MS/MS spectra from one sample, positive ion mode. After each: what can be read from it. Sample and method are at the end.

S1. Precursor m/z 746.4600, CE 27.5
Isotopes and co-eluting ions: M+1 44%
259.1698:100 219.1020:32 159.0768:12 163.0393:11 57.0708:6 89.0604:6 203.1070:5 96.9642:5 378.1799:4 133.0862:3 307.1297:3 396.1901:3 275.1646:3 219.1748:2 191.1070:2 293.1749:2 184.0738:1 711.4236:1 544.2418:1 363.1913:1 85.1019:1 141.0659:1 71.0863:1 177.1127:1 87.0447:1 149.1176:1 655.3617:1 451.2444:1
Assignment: By mass alone: 159.0768 C6H11N2O3+, 89.0604 C4H9O2+. Ranked ion formulas (unconfirmed): C40H64N3O10+ (88% of fragment height). Eluted at 5.0 min.

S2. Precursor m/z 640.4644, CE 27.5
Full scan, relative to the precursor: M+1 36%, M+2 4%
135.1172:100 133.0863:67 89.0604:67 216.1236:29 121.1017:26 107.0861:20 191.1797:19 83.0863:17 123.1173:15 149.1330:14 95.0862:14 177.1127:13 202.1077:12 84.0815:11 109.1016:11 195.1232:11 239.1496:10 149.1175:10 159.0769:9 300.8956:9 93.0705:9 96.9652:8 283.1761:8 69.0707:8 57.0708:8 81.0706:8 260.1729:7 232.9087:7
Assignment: Best ion formula, uncertain: C32H66NO11+. The call may need more than this one scan. Eluted at 5.0 min.
Peaks:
  283.1761 = C12H27O7+
  239.1496 = C10H23O6+
  216.1236 = C10H18NO4+
  202.1077 = C9H16NO4+
  195.1232 = C8H19O5+
  191.1797 = C14H23+
  177.1127 = C8H17O4+
  149.1330 = C11H17+
  149.1175 = C7H17O3+
  135.1172 = C10H15+
  133.0863 = C6H13O3+
  123.1173 = C9H15+
  121.1017 = C9H13+
  109.1016 = C8H13+
  107.0861 = C8H11+
  95.0862 = C7H11+
  93.0705 = C7H9+
  89.0604 = C4H9O2+
  83.0863 = C6H11+
  81.0706 = C6H9+
  69.0707 = C5H9+
  57.0708 = C4H9+

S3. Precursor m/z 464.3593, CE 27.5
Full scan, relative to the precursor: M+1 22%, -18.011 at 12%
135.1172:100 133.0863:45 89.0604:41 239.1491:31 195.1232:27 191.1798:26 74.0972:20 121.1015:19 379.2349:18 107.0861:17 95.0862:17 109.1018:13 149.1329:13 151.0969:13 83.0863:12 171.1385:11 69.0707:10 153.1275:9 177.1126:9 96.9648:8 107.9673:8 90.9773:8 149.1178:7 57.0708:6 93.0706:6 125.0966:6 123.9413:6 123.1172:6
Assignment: Best ion formula, uncertain: C24H50NO7+. The call may need more than this one scan. Eluted at 5.0 min.
Peaks:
  239.1491 = C10H23O6+
  195.1232 = C8H19O5+
  191.1798 = C14H23+
  171.1385 = C10H19O2+
  153.1275 = C10H17O+
  151.0969 = C6H15O4+
  149.1329 = C11H17+
  149.1178 = C7H17O3+
  135.1172 = C10H15+
  125.0966 = C8H13O+
  123.1172 = C9H15+
  121.1015 = C9H13+
  109.1018 = C8H13+
  107.0861 = C8H11+
  95.0862 = C7H11+
  93.0706 = C7H9+
  83.0863 = C6H11+
  69.0707 = C5H9+
  57.0708 = C4H9+

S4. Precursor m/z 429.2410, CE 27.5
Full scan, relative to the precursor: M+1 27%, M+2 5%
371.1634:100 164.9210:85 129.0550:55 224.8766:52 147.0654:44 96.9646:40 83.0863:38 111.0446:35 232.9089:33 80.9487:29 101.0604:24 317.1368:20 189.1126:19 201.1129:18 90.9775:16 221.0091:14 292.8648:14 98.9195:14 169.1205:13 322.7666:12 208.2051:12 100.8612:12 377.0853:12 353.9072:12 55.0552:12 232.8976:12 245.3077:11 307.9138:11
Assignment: Probably not a sample metabolite as such: magnesium adduct ion, MgC14H37N4O9+. Eluted at 5.0 min.

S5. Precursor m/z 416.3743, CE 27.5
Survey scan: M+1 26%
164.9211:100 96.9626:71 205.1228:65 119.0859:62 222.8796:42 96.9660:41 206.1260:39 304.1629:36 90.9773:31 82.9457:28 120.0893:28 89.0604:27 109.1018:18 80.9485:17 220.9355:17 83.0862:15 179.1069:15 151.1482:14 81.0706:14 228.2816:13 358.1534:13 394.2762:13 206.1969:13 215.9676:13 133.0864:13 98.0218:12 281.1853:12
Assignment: Best ion formula, uncertain: C24H50NO4+. This scan alone may not settle the call. Some main peaks are unassigned, so the spectrum may be mixed. Eluted at 5.0 min.

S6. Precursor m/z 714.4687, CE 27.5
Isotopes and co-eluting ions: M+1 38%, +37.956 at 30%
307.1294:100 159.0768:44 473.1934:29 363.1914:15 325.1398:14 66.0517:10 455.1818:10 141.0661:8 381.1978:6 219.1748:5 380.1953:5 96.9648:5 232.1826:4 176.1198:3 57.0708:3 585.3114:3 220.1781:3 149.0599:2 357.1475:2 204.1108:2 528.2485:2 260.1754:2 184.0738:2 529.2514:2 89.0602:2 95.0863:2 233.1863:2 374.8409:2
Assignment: Likely Antioxidant 697, CC(C)(C)c1cc(CCC(=O)OCCNC(=O)C(=O)NCCOC(=O)CCc2cc(C(C)(C)C)c(O)c(C(C)(C)C)c2)cc(C(C)(C)C)c1O (C40H60N2O8, [M+NH4]+). Likely class: Carboxylic acids and derivatives. Eluted at 5.0 min.
Peaks:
  473.1934 = C24H29N2O8+
  381.1978 = C26H25N2O+
  325.1398 = C15H21N2O6+
  307.1294 = C15H19N2O5+
  232.1826 = C14H22N3+
  219.1748 = C15H23O+
  159.0768 = C6H11N2O3+
  141.0661 = C6H9N2O2+
Structure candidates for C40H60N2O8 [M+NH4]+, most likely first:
  Antioxidant 697, CC(C)(C)c1cc(CCC(=O)OCCNC(=O)C(=O)NCCOC(=O)CCc2cc(C(C)(C)C)c(O)c(C(C)(C)C)c2)cc(C(C)(C)C)c1O: 82%
  other: 18%

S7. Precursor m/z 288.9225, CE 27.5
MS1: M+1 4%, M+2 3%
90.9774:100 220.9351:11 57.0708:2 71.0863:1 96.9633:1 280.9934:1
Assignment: Likely inorganic or metal-containing ion. Eluted at 5.0 min.

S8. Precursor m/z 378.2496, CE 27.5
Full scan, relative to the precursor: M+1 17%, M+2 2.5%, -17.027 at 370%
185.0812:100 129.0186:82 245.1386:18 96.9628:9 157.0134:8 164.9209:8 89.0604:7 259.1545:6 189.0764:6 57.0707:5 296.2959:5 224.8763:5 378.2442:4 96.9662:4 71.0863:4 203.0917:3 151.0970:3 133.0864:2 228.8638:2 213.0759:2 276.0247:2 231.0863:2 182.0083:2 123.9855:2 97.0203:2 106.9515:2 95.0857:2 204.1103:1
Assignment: Likely Tributyl citrate, CCCCOC(=O)CC(O)(CC(=O)OCCCC)C(=O)OCCCC (C18H32O7, [M+NH4]+). Likely class: Carboxylic acids and derivatives. Eluted at 5.1 min.
Peaks:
  259.1545 = C13H23O5+
  245.1386 = C12H21O5+
  189.0764 = C8H13O5+
  185.0812 = C9H13O4+
  157.0134 = C6H5O5+
  129.0186 = C5H5O4+
  89.0604 = C4H9O2+
  57.0707 = C4H9+
Structure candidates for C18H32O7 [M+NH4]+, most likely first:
  Tributyl citrate, CCCCOC(=O)CC(O)(CC(=O)OCCCC)C(=O)OCCCC: 72%
  tris(2-methylpropyl) 2-hydroxypropane-1,2,3-tricarboxylate, CC(C)COC(=O)CC(O)(CC(=O)OCC(C)C)C(=O)OCC(C)C: 5%
  dibutyl 2-(1-butylperoxyethenyl)-2-hydroxybutanedioate, C=C(OOCCCC)C(O)(CC(=O)OCCCC)C(=O)OCCCC: 3%
  other: 20%

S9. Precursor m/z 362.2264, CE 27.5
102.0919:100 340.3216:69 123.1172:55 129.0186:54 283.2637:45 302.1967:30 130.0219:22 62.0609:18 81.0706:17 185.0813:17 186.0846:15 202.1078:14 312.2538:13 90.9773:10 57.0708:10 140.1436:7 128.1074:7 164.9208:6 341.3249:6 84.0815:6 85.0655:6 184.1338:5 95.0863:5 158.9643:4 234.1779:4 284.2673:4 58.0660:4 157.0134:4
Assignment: Ion formula C18H33O7+; adduct and structure open. The selected precursor is its M+1 isotope peak. The spectrum may be mixed. Eluted at 5.1 min.

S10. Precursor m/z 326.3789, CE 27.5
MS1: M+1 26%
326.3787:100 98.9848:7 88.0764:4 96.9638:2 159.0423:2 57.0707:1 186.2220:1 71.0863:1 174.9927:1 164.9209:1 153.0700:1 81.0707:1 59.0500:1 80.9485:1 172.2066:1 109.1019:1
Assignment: Best ion formula, uncertain: C22H48N+. Eluted at 5.1 min.

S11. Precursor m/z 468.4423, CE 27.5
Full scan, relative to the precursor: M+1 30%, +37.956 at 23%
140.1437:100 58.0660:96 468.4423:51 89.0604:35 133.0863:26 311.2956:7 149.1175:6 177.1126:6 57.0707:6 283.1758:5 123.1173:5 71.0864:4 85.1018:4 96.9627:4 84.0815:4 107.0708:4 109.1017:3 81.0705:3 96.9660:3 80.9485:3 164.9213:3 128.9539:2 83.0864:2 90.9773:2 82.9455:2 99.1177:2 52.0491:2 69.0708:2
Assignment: C29H58NO3+; most likely C29H57NO3 as [M+H]+. No structure assigned. Eluted at 5.1 min.
Peaks:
  468.4423 = C29H58NO3+ (precursor)
  311.2956 = C20H39O2+
  149.1175 = C7H17O3+
  140.1437 = C9H18N+
  123.1173 = C9H15+
  85.1018 = C6H13+
  71.0864 = C5H11+
  58.0660 = C3H8N+
  57.0707 = C4H9+

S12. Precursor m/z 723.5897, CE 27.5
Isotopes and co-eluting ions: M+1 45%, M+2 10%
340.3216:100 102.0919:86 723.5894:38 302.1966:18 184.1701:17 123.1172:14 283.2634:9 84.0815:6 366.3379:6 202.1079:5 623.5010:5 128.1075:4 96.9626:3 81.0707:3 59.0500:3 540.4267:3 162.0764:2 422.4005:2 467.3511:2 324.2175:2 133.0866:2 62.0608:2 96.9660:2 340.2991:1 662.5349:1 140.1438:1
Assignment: C42H79N2O7+; most likely C42H78N2O7 as [M+H]+. No structure assigned. Eluted at 5.1 min.
Peaks:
  723.5894 = C42H79N2O7+ (precursor)
  623.5010 = C36H67N2O6+
  366.3379 = C23H44NO2+
  340.3216 = C21H42NO2+
  302.1966 = C15H28NO5+
  283.2634 = C18H35O2+
  202.1079 = C9H16NO4+
  184.1701 = C11H22NO+
  123.1172 = C9H15+
  102.0919 = C5H12NO+
  84.0815 = C5H10N+
Structure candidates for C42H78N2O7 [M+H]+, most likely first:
  CCCCCCCCCCCCCCCC(=O)OCCN1C(C)(C)CC(OC(=O)CCC(=O)OC2CC(C)(C)N(CCO)C(C)(C)C2)CC1(C)C (in silico): 19%
  other: 81%

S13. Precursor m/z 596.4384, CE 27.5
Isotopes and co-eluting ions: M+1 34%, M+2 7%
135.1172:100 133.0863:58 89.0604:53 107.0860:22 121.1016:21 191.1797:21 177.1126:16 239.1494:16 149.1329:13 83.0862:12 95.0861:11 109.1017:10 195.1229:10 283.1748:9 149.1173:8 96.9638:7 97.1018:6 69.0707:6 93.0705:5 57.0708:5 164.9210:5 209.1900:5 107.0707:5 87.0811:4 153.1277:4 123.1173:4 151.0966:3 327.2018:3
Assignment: Best ion formula, uncertain: C30H62NO10+. Eluted at 5.1 min.
Peaks:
  239.1494 = C10H23O6+
  209.1900 = C14H25O+
  195.1229 = C8H19O5+
  191.1797 = C14H23+
  177.1126 = C8H17O4+
  149.1329 = C11H17+
  149.1173 = C7H17O3+
  135.1172 = C10H15+
  133.0863 = C6H13O3+
  121.1016 = C9H13+
  109.1017 = C8H13+
  107.0860 = C8H11+
  107.0707 = C4H11O3+
  97.1018 = C7H13+
  95.0861 = C7H11+
  93.0705 = C7H9+
  89.0604 = C4H9O2+
  87.0811 = C5H11O+
  83.0862 = C6H11+
  69.0707 = C5H9+
  57.0708 = C4H9+

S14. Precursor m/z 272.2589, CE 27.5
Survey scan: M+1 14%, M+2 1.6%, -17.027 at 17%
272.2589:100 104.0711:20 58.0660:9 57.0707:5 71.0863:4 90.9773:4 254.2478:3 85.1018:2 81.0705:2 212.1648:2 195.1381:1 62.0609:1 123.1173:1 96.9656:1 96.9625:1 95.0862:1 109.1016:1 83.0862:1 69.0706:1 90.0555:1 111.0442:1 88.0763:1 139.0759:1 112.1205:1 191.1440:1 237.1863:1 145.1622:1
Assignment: [M+H]+ of C16H33NO2; probably 2-(Dodecyldimethylammonio)acetate, CCCCCCCCCCCC[N+](C)(C)CC(=O)[O-] or a near isomer. Eluted at 5.1 min.
Peaks:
  272.2589 = C16H34NO2+ (precursor)
  123.1173 = C9H15+
  109.1016 = C8H13+
  104.0711 = C4H10NO2+
  95.0862 = C7H11+
  85.1018 = C6H13+
  83.0862 = C6H11+
  81.0705 = C6H9+
  71.0863 = C5H11+
  62.0609 = C2H8NO+
  58.0660 = C3H8N+
  57.0707 = C4H9+
Structure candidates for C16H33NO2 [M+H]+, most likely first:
  2-(Dodecyldimethylammonio)acetate, CCCCCCCCCCCC[N+](C)(C)CC(=O)[O-]: 72%
  other: 28%

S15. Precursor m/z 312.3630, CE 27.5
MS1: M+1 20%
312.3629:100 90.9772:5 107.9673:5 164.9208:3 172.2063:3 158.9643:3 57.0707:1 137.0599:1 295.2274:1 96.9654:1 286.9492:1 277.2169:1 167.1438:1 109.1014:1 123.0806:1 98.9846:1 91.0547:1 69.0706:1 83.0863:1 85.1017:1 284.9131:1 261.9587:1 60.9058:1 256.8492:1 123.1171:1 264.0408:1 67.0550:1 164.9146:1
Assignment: Best ion formula, uncertain: C21H46N+. The call may need more than this one scan. Eluted at 5.1 min.

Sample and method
Organism or sample type: Homo sapiens
Acquired on: Thermo Q Exactive Orbitrap
Run details: clinical group: healthy; extract: acetonitrile phase (polar lipids); material: adipose tissue; sample source: Abdominal WAT; chromatography: Reversed phase; Thermo Accucore C18 (150 x 2.1mm,2.6um); extraction phase: ACN
Project: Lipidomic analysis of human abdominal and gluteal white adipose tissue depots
